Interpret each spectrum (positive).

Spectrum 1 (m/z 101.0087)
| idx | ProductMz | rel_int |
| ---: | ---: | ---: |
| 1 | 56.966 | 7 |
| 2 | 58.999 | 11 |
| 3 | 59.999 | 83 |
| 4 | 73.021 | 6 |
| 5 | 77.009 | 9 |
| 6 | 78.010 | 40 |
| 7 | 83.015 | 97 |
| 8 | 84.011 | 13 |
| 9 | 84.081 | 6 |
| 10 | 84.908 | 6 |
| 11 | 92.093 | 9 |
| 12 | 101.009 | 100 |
Losses from the precursor: C2H2O to 58.999. Collision energy 27.5.

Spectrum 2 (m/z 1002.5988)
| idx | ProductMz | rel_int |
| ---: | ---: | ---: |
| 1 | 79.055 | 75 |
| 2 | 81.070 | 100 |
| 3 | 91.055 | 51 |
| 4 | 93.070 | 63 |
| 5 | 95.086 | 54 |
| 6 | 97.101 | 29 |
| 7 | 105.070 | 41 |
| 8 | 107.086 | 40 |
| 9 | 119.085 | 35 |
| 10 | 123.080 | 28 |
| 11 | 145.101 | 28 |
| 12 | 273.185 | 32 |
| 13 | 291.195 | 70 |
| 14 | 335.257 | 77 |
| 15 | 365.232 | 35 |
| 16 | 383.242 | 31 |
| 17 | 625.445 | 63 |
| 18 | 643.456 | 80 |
C51H88NO18+; most likely C51H84O18 as [M+NH4]+. No structure assigned. Collision energy 27.5.
Peak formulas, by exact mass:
79.055: C6H7+
81.070: C6H9+
91.055: C7H7+
93.070: C7H9+
95.086: C7H11+
97.101: C7H13+
105.070: C8H9+
107.086: C8H11+
119.085: C9H11+
123.080: C8H11O+
145.101: C11H13+
273.185: C18H25O2+
291.195: C18H27O3+
335.257: C21H35O3+
365.232: C21H33O5+
383.242: C21H35O6+
625.445: C39H61O6+
643.456: C39H63O7+

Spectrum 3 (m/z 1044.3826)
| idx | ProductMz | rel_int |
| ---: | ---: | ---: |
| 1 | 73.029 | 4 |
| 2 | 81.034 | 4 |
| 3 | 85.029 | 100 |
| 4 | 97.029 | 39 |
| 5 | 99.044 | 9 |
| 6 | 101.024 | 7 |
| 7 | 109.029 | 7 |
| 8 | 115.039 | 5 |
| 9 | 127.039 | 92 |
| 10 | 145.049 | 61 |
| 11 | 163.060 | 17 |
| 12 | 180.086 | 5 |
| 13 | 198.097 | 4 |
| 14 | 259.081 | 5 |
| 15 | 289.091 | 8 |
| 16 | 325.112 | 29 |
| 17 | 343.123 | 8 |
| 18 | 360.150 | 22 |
Small ions: 127.039 C6H7O3+, 115.039 C5H7O3+, 109.029 C6H5O2+, 101.024 C4H5O3+, 99.044 C5H7O2+, 97.029 C5H5O2+, 85.029 C4H5O2+. Collision energy 27.5.

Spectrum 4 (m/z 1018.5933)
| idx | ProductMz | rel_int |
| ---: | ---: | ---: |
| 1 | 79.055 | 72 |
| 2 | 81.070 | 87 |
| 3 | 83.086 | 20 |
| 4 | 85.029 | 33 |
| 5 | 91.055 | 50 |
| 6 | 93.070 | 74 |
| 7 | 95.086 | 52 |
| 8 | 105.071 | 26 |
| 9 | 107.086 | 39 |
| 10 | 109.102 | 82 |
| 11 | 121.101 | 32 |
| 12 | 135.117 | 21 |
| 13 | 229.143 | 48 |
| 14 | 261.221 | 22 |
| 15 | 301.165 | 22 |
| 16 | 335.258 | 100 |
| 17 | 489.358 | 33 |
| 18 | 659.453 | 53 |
Tentative composition C51H88NO19+. Collision energy 27.5.
Peak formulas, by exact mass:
79.055: C6H7+
81.070: C6H9+
83.086: C6H11+
85.029: C4H5O2+
91.055: C7H7+
93.070: C7H9+
95.086: C7H11+
105.071: C8H9+
107.086: C8H11+
109.102: C8H13+
121.101: C9H13+
135.117: C10H15+
229.143: C12H21O4+
261.221: C18H29O+
301.165: C15H25O6+
335.258: C21H35O3+
489.358: C30H49O5+
659.453: C39H63O8+

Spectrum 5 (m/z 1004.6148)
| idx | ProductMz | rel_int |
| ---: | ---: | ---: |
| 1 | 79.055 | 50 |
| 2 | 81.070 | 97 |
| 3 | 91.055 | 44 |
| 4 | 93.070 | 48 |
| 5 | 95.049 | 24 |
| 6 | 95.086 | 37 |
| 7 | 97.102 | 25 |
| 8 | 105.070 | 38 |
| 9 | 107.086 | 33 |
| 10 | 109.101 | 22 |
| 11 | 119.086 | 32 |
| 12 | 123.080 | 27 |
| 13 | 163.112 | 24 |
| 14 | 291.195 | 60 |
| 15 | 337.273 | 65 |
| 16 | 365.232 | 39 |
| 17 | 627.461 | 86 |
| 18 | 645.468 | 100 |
Small ions: 163.112 C11H15O+, 123.080 C8H11O+, 119.086 C9H11+, 109.101 C8H13+, 107.086 C8H11+, 105.070 C8H9+, 97.102 C7H13+, 95.086 C7H11+, 95.049 C6H7O+, 93.070 C7H9+, 91.055 C7H7+, 81.070 C6H9+, 79.055 C6H7+. Possible markers: 91.055 (benzyl or tropylium). Collision energy 27.5.

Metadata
Organism listed for the study: Cycas revoluta
MS platform: Q Exactive
Title: Reference metabolome of Cycas revoluta, several tissues, redundant spectra removed
